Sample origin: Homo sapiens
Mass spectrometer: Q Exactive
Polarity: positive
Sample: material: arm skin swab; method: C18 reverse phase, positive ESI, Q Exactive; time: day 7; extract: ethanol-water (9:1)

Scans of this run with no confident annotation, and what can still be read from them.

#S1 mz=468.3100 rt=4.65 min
423.2507 47 [C20H40O7P+ (loss of C2H7N)]
367.1884 56 [C16H32O7P+]
349.1783 33
311.1251 62 [C12H24O7P+]
293.1147 80
237.0525 157 [C8H14O6P+]
199.0005 40 [C4H8O7P+]
181.9931 36
180.9899 999 [C4H6O6P+]
162.9793 142 [C4H4O5P+]
152.9949 108 [C3H6O5P+]
133.0860 33
89.0598 54 [C4H9O2+]
71.0859 27
57.0704 37
Ion C22H47NO7P+, likely [M+NH4]+ of C22H43O7P; structure open.

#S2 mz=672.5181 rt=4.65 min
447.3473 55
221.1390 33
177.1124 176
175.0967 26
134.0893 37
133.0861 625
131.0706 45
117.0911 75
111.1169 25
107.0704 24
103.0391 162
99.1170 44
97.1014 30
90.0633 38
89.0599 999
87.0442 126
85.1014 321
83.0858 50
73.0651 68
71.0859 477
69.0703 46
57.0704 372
Fragments with one fitting formula: 103.0391 C4H7O3+, 89.0599 C4H9O2+, 87.0442 C4H7O2+, 85.1014 C6H13+, 83.0858 C6H11+, 71.0859 C5H11+, 57.0704 C4H9+. Possible markers: 89.0599 (polyethylene glycol unit).

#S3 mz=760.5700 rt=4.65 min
447.3474 63
221.1389 25
177.1125 153 [C8H17O4+]
147.0651 28
134.0895 32
133.0861 578 [C6H13O3+]
131.0705 52 [C6H11O3+]
117.0912 98 [C6H13O2+]
113.1327 25
111.1169 28
103.0391 236 [C4H7O3+]
99.1169 43 [C7H15+]
97.1012 31
90.0631 35
89.0599 999 [C4H9O2+]
87.0442 172 [C4H7O2+]
85.1014 286 [C6H13+]
83.0858 49 [C6H11+]
73.0651 91 [C4H9O+]
71.0859 448 [C5H11+]
69.0703 44 [C5H9+]
57.0704 405 [C4H9+]
Ion C38H82NO13+, likely [M+NH4]+ of C38H78O13; structure open.
Candidates for C38H78O13 [M+NH4]+, with the chance of each: CCCCCCCCCCCCCCOCCOCCOCCOCCOCCOCCOCCOCCOCCOCCOCCOCCO, p=0.30 | none of these, p=0.70

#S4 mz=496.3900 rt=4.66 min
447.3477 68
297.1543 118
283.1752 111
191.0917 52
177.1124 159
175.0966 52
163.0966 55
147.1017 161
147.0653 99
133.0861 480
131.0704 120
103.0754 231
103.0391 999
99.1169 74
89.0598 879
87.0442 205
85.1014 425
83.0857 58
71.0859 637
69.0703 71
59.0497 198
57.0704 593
Fragments with one fitting formula: 103.0391 C4H7O3+, 99.1169 C7H15+, 89.0598 C4H9O2+, 87.0442 C4H7O2+, 85.1014 C6H13+, 83.0857 C6H11+, 71.0859 C5H11+, 69.0703 C5H9+, 59.0497 C3H7O+, 57.0704 C4H9+. Possible markers: 89.0598 (polyethylene glycol unit).

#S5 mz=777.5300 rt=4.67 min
574.7602 38
570.4661 35
446.2365 125
445.2332 580
356.2846 183
355.2825 999
339.8437 30
338.9405 33
259.0345 53
177.1126 55 [C8H17O4+]
134.0891 31
133.1015 31
133.0863 244 [C6H13O3+]
117.0909 31
89.0599 422 [C4H9O2+]
87.0441 136 [C4H7O2+]
85.1012 44 [C6H13+]
83.0858 33
73.0286 47 [C3H5O2+]
71.0859 131 [C5H11+]
59.0496 43 [C3H7O+]
57.0704 174 [C4H9+]
Ion formula probably C39H78NaO13+. Another ion of the same compound would help confirm this.

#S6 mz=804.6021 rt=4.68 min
447.3472 55
221.1387 34
177.1124 143 [C8H17O4+]
175.0969 29
134.0895 28
133.0860 601 [C6H13O3+]
131.0703 42 [C6H11O3+]
117.0911 92 [C6H13O2+]
113.1327 22
111.1169 23
103.0390 39
99.1167 33
97.1014 33
90.0632 34
89.0598 999 [C4H9O2+]
87.0442 186 [C4H7O2+]
85.1014 275 [C6H13+]
83.0857 45 [C6H11+]
73.0652 88 [C4H9O+]
71.0859 383 [C5H11+]
69.0702 57 [C5H9+]
57.0704 395 [C4H9+]
[M+NH4]+ of C40H82O14; a weak lead is CCCCCCCCCCCCCCOCCOCCOCCOCCOCCOCCOCCOCCOCCOCCOCCOCCOCCO or something close to it.
Candidates for C40H82O14 [M+NH4]+, with the chance of each: CCCCCCCCCCCCCCOCCOCCOCCOCCOCCOCCOCCOCCOCCOCCOCCOCCOCCO, p=0.52 | none of these, p=0.48

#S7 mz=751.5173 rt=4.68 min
751.5182 999 [C37H76NaO13+ (precursor)]
470.1726 16
415.7074 21
291.2317 33
187.1476 24 [C14H19+]
177.1122 20 [C8H17O4+]
163.1126 21 [C11H15O+]
149.0966 19 [C10H13O+]
147.0807 22 [C10H11O+]
133.0863 130 [C6H13O3+]
121.0647 35 [C8H9O+]
117.0550 16 [C5H9O3+]
95.0856 19 [C7H11+]
90.0631 28
89.0599 257 [C4H9O2+]
87.0443 67 [C4H7O2+]
85.1015 94 [C6H13+]
73.0652 17 [C4H9O+]
73.0288 384 [C3H5O2+]
71.0858 169 [C5H11+]
57.0704 87 [C4H9+]
55.0547 21 [C4H7+]
Ion C37H76NaO13+, likely [M+Na]+ of C37H76O13; structure open. Another ion of the same compound would help confirm this.

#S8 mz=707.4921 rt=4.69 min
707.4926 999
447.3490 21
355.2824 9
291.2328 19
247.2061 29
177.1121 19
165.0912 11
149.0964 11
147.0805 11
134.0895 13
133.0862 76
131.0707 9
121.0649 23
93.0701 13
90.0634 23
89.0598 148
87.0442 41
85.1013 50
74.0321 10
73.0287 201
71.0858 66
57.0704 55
Fragments with one fitting formula: 93.0701 C7H9+, 89.0598 C4H9O2+, 87.0442 C4H7O2+, 85.1013 C6H13+, 73.0287 C3H5O2+, 71.0858 C5H11+, 57.0704 C4H9+. Possible markers: 89.0598 (polyethylene glycol unit). Candidate ion formulas, none certain: C37H71O12+ (86% of fragment height).

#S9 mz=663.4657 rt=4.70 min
663.4662 999 [C33H68NaO11+ (precursor)]
291.2315 29
247.2057 22 [C17H27O+]
205.1070 15 [C9H17O5+]
177.1129 19 [C8H17O4+]
165.0910 15 [C10H13O2+]
163.1118 9 [C11H15O+]
147.0806 15 [C10H11O+]
134.0895 10
133.0861 52 [C6H13O3+]
121.0650 31 [C8H9O+]
107.0855 10 [C8H11+]
93.0697 10 [C7H9+]
90.0630 14
89.0598 105 [C4H9O2+]
87.0441 25 [C4H7O2+]
85.1014 39 [C6H13+]
74.0321 8
73.0650 5
73.0287 196 [C3H5O2+]
71.0859 64 [C5H11+]
57.0704 37 [C4H9+]
[M+Na]+ of C33H68O11; a weak lead is C13-Alcohol-10-ethoxylate, CCCCCCCCCCCCCOCCOCCOCCOCCOCCOCCOCCOCCOCCOCCO or something close to it. Another ion of the same compound would help confirm this.

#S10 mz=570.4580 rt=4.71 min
553.4310 28
371.2282 57 [C16H35O9+]
271.2625 31
221.1389 28
183.2110 34
177.1124 166 [C8H17O4+]
134.0896 34
133.0861 558 [C6H13O3+]
117.0911 49 [C6H13O2+]
113.1326 26
111.1170 20
99.1169 34
97.1013 28
90.0630 34
89.0598 999 [C4H9O2+]
87.0442 44 [C4H7O2+]
85.1014 195 [C6H13+]
73.0651 55 [C4H9O+]
71.0859 277 [C5H11+]
69.0703 22
57.0704 248 [C4H9+]
[M+NH4]+ of C29H60O9; a weak lead is CCCCCCCCCCCCCOCCOCCOCCOCCOCCOCCOCCOCCO or something close to it. Likely class: Organooxygen compounds.
Candidates for C29H60O9 [M+NH4]+, with the chance of each: CCCCCCCCCCCCCOCCOCCOCCOCCOCCOCCOCCOCCO, p=0.54 | CC(C)CCCCCCCCCCOCCOCCOCCOCCOCCOCCOCCOCCO, p=0.05 | CCCCCCCCCCCC(C)OCCOCCOCCOCCOCCOCCOCCOCCO, p=0.04 | none of these, p=0.37

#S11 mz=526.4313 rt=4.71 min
509.4056 40 [C27H57O8+ (loss of NH3)]
328.2048 20
327.2013 138 [C14H31O8+]
283.1748 23
239.1491 26
221.1387 27
183.2109 35
177.1124 166
134.0894 37
133.0861 610
117.0911 32
113.1325 27
99.1169 33
90.0631 38
89.0598 999
87.0442 32
85.1013 184 [C6H13+]
73.0651 40
71.0859 261 [C5H11+]
69.0702 22
57.0704 237 [C4H9+]
[M+NH4]+ of C27H56O8; a weak lead is CCCCCCCCCCCCCOCCOCCOCCOCCOCCOCCOCCO or something close to it.
Candidates for C27H56O8 [M+NH4]+, with the chance of each: CCCCCCCCCCCCCOCCOCCOCCOCCOCCOCCOCCO, p=0.69 | CC(C)CCCCCCCCCCOCCOCCOCCOCCOCCOCCOCCO, p=0.04 | none of these, p=0.27

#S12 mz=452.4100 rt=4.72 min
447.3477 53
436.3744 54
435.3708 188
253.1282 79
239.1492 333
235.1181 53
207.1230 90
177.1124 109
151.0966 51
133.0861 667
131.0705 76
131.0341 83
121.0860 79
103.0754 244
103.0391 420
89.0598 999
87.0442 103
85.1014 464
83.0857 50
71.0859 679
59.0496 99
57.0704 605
Fragments with one fitting formula: 121.0860 C5H13O3+, 103.0391 C4H7O3+, 89.0598 C4H9O2+, 87.0442 C4H7O2+, 85.1014 C6H13+, 71.0859 C5H11+, 59.0496 C3H7O+, 57.0704 C4H9+. Possible markers: 89.0598 (polyethylene glycol unit).

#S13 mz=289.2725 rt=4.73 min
108.0736 20
107.0704 499 [C4H11O3+]
99.1169 33
90.0631 23
89.0598 614
86.1047 33
85.1014 556 [C6H13+]
72.0892 52
71.0859 924 [C5H11+]
58.0737 44
57.0704 999 [C4H9+]
Ion formula probably C17H37O3+. Another ion of the same compound would help confirm this.

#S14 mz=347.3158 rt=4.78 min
151.0966 497 [C6H15O4+]
133.0860 191
131.0705 67 [C6H11O3+]
113.1327 32
107.0704 61 [C4H11O3+]
103.0391 34
99.1168 52 [C7H15+]
90.0632 36
89.0598 886
87.0442 136 [C4H7O2+]
85.1014 624 [C6H13+]
83.0858 33
72.0892 44
71.0859 999 [C5H11+]
69.0703 49 [C5H9+]
58.0738 42
57.0704 943 [C4H9+]
[M+H]+ of C20H42O4; probably 2-[2-(2-tetradecoxyethoxy)ethoxy]ethanol, CCCCCCCCCCCCCCOCCOCCOCCO or a near isomer. Likely class: Organooxygen compounds.
Candidates for C20H42O4 [M+H]+, with the chance of each: 2-[2-(2-tetradecoxyethoxy)ethoxy]ethanol, CCCCCCCCCCCCCCOCCOCCOCCO, p=0.70 | none of these, p=0.30

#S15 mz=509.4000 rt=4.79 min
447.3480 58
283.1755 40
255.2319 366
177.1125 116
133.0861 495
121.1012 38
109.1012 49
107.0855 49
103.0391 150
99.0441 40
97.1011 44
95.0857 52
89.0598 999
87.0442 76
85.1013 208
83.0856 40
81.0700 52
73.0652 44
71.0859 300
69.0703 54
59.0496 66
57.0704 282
Fragments with one fitting formula: 103.0391 C4H7O3+, 95.0857 C7H11+, 89.0598 C4H9O2+, 87.0442 C4H7O2+, 85.1013 C6H13+, 81.0700 C6H9+, 71.0859 C5H11+, 69.0703 C5H9+, 59.0496 C3H7O+, 57.0704 C4H9+. Possible markers: 89.0598 (polyethylene glycol unit).

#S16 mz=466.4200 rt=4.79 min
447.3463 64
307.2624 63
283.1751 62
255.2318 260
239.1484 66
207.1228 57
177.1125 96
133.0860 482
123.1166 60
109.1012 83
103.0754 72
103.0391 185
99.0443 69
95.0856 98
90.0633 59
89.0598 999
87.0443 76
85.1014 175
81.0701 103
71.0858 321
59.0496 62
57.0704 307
Fragments with one fitting formula: 123.1166 C9H15+, 109.1012 C8H13+, 103.0391 C4H7O3+, 95.0856 C7H11+, 89.0598 C4H9O2+, 87.0443 C4H7O2+, 85.1014 C6H13+, 81.0701 C6H9+, 71.0858 C5H11+, 59.0496 C3H7O+, 57.0704 C4H9+. Possible markers: 89.0598 (polyethylene glycol unit).

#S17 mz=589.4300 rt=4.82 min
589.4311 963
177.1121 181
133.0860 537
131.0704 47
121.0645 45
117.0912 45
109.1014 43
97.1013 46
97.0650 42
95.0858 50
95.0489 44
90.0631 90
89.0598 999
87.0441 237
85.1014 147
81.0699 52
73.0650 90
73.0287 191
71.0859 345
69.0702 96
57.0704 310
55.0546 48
Fragments with one fitting formula: 95.0858 C7H11+, 89.0598 C4H9O2+, 87.0441 C4H7O2+, 85.1014 C6H13+, 81.0699 C6H9+, 73.0287 C3H5O2+, 71.0859 C5H11+, 69.0702 C5H9+, 57.0704 C4H9+. Possible markers: 89.0598 (polyethylene glycol unit). Candidate ion formulas, none certain: C32H61O9+ (96% of fragment height).

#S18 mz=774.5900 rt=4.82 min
447.3472 48
221.1381 30
177.1128 153 [C8H17O4+]
161.1164 23
134.0895 21
133.0860 621 [C6H13O3+]
131.0706 30
117.0910 109 [C6H13O2+]
103.0389 29
99.1170 22
89.0598 999 [C4H9O2+]
87.0442 136 [C4H7O2+]
85.1013 312 [C6H13+]
83.0856 27
81.0701 24
73.0651 82 [C4H9O+]
73.0290 94 [C3H5O2+]
71.0859 424 [C5H11+]
69.0702 22
59.0496 65 [C3H7O+]
57.0704 413 [C4H9+]
Ion C39H84NO13+, likely [M+NH4]+ of C39H80O13; structure open.
Candidates for C39H80O13 [M+NH4]+, with the chance of each: CCCCCCCCCCCCCCCOCCOCCOCCOCCOCCOCCOCCOCCOCCOCCOCCOCCO, p=0.08 | CCCCCCCCCCCCCOCC(C)OCC(C)OCCOCCOCCOCCOCCOCCOCCOCCOCCOCCO (in silico), p=0.03 | CCCCCCCCCCCCOCC(C)OCC(C)OCC(C)OCCOCCOCCOCCOCCOCCOCCOCCOCCO (in silico), p=0.03 | none of these, p=0.86

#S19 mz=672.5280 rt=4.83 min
447.3474 43
221.1387 24
197.2263 21
177.1123 156 [C8H17O4+]
134.0894 29
133.0860 549 [C6H13O3+]
131.0704 26
127.1482 22
117.0910 71 [C6H13O2+]
111.1169 30
99.1169 35
97.1012 36
90.0631 33
89.0598 999 [C4H9O2+]
87.0442 92 [C4H7O2+]
85.1013 262 [C6H13+]
83.0857 36
73.0651 73 [C4H9O+]
71.0859 387 [C5H11+]
69.0703 36
57.0704 349 [C4H9+]
[M+NH4]+ of C34H70O11; a weak lead is CCCCCCCCCCCCCCOCCOCCOCCOCCOCCOCCOCCOCCOCCOCCO or something close to it.
Candidates for C34H70O11 [M+NH4]+, with the chance of each: CCCCCCCCCCCCCCOCCOCCOCCOCCOCCOCCOCCOCCOCCOCCO, p=0.59 | none of these, p=0.41

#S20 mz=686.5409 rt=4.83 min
447.3482 53
221.1388 29
177.1121 164 [C8H17O4+]
134.0895 37
133.0860 593 [C6H13O3+]
131.0705 42 [C6H11O3+]
117.0912 62 [C6H13O2+]
103.0391 100 [C4H7O3+]
99.1170 43 [C7H15+]
97.1014 30
90.0632 41
89.0598 999 [C4H9O2+]
87.0443 144 [C4H7O2+]
86.1049 29
85.1014 357 [C6H13+]
83.0859 51 [C6H11+]
73.0650 69 [C4H9O+]
73.0287 117 [C3H5O2+]
71.0859 402 [C5H11+]
69.0703 55 [C5H9+]
57.0704 392 [C4H9+]
[M+NH4]+ of C35H72O11; a weak lead is CCCCCCCCCCCCCCCOCCOCCOCCOCCOCCOCCOCCOCCOCCOCCO or something close to it.
Candidates for C35H72O11 [M+NH4]+, with the chance of each: CCCCCCCCCCCCCCCOCCOCCOCCOCCOCCOCCOCCOCCOCCOCCO, p=0.40 | none of these, p=0.60

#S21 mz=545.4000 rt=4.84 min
545.4060 999 [C28H58NaO8+ (precursor)]
267.1227 261
211.0605 135
193.0489 89
177.1130 89
167.0112 84
133.0861 261
121.1016 31 [C9H13+]
117.0914 29 [C6H13O2+]
109.1014 29 [C8H13+]
97.1013 52 [C7H13+]
95.0858 67 [C7H11+]
90.0631 48
89.0598 579
87.0442 134 [C4H7O2+]
85.1014 97 [C6H13+]
83.0858 50 [C6H11+]
81.0702 79 [C6H9+]
73.0289 61 [C3H5O2+]
71.0859 167 [C5H11+]
69.0704 49 [C5H9+]
57.0704 140 [C4H9+]
Ion formula probably C28H58NaO8+. Another ion of the same compound would help confirm this.

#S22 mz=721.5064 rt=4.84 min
721.5049 486 [C36H74NaO12+ (precursor)]
471.2405 64
448.3498 63
289.2532 117 [C20H33O+]
177.1128 101 [C8H17O4+]
149.0970 83 [C10H13O+]
134.0891 67
133.0858 625 [C6H13O3+]
121.0649 110 [C8H9O+]
107.0856 80 [C8H11+]
95.0856 116 [C7H11+]
95.0489 90 [C6H7O+]
93.0701 64 [C7H9+]
89.0598 999 [C4H9O2+]
87.0442 242 [C4H7O2+]
85.1013 281 [C6H13+]
81.0702 65 [C6H9+]
73.0650 68 [C4H9O+]
73.0288 206 [C3H5O2+]
71.0858 366 [C5H11+]
59.0496 66 [C3H7O+]
57.0704 302 [C4H9+]
Ion C36H74NaO12+, likely [M+Na]+ of C36H74O12; structure open. Another ion of the same compound would help confirm this.
